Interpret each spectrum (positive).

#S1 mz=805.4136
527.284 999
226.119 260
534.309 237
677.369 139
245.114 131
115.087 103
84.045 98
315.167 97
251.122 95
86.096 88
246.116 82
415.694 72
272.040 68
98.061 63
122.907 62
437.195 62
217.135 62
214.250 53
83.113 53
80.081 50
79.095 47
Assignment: Fragments with one fitting formula: 115.087 C5H11N2O+, 98.061 C5H8NO+, 86.096 C5H12N+, 84.045 C4H6NO+. RT 2.7 min.

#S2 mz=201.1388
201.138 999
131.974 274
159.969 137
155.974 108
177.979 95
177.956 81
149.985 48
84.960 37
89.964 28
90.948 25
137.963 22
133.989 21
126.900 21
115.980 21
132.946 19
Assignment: Likely inorganic or metal-containing ion. (p = 0.80). RT 9.0 min.

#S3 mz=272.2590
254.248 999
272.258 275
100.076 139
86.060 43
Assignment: Mass differences fit H2O to 254.248. C16H34NO2+; most likely C16H33NO2 as [M+H]+. No structure assigned. (p = 0.81). RT 4.5 min.
Possible structures for C16H33NO2 [M+H]+ (probability): CCCCCCCCCCCCN1CCOC(O)C1 (in silico) (0.11); none of these (0.89)

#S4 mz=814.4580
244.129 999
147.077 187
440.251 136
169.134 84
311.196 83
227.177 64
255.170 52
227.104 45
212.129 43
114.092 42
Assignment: Main product ions: 311.196 C16H27N2O4+, 227.177 C12H23N2O2+, 169.134 C9H17N2O+, 147.077 C5H11N2O3+. C37H64N7O13+; most likely C37H63N7O13 as [M+H]+. No structure assigned. (p = 0.75). RT 2.6 min.

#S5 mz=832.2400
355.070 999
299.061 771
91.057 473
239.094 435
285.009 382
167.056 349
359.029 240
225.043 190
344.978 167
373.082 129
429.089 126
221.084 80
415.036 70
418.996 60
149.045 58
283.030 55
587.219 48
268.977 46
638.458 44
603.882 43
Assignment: Likely siloxane background ion. (p = 0.95). RT 7.6 min.

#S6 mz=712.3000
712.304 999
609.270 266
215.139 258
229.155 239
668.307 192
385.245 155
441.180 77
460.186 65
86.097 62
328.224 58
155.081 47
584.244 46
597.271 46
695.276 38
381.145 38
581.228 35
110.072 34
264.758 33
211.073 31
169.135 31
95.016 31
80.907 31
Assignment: Mass differences fit NH3 to 695.276. Fragments with one fitting formula: 86.097 C5H12N+. Commonly read as 86.097 (leucine or isoleucine immonium), though other structures fit. RT 1.9 min.

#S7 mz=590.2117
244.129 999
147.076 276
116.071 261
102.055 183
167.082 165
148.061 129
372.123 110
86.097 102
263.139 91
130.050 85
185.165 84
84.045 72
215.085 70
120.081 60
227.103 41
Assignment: Fragments with one fitting formula: 147.076 C5H11N2O3+, 130.050 C5H8NO3+, 116.071 C5H10NO2+, 102.055 C4H8NO2+, 86.097 C5H12N+. RT 1.7 min.

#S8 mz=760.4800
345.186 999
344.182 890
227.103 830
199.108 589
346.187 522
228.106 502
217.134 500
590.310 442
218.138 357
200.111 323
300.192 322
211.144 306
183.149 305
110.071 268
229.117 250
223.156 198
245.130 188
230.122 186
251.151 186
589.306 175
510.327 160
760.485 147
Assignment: Fragments with one fitting formula: 110.071 C5H8N3+. Commonly read as 110.071 (histidine immonium), though other structures fit. RT 2.7 min.

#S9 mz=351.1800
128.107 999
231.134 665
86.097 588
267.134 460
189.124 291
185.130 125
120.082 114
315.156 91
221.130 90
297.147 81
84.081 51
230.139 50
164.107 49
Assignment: Fragments with one fitting formula: 120.082 C8H10N+, 86.097 C5H12N+, 84.081 C5H10N+. Commonly read as 86.097 (leucine or isoleucine immonium), though other structures fit. RT 0.7 min.

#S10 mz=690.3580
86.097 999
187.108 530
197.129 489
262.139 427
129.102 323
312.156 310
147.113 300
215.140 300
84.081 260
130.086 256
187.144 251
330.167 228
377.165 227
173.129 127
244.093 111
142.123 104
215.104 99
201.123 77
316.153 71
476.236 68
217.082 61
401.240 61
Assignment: Fragments with one fitting formula: 147.113 C6H15N2O2+, 142.123 C8H16NO+, 86.097 C5H12N+, 84.081 C5H10N+. Commonly read as 86.097 (leucine or isoleucine immonium), 84.081 (lysine or pipecolate immonium), though other structures fit. RT 1.1 min.

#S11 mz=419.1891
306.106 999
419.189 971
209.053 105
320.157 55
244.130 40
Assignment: C18H28N4NaO6+; most likely C18H28N4O6 as [M+Na]+. No structure assigned. A better scan would help confirm this. (p = 0.79). RT 2.1 min.
Possible structures for C18H28N4O6 [M+Na]+ (probability): CCC(C)C(NC(=O)C1CCCN1C(=O)CNC(=O)C1CCC(=O)N1)C(=O)O (in silico) (0.07); CC(C)CC(NC(=O)C1CCCN1C(=O)CNC(=O)C1CCC(=O)N1)C(=O)O (in silico) (0.03); none of these (0.90)

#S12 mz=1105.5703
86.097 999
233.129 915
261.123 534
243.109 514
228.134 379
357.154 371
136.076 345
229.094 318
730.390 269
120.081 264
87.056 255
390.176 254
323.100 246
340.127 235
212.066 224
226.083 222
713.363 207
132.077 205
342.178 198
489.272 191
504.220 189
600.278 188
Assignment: C53H77N12O14+; most likely C53H76N12O14 as [M+H]+. No structure assigned. (p = 0.78). RT 2.9 min.

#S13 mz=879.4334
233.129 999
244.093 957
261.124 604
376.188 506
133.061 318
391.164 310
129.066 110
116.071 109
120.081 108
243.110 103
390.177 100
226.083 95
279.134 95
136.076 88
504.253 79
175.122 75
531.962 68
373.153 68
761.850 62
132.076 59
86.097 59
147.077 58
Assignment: Best ion formula, uncertain: C42H59N10O11+. A better scan would help confirm this. (p = 0.73). RT 2.9 min.

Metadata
Instrument: Q Exactive
Medium: LB agar
Run type: medium control
Title: Pseud Bac timecourse 2
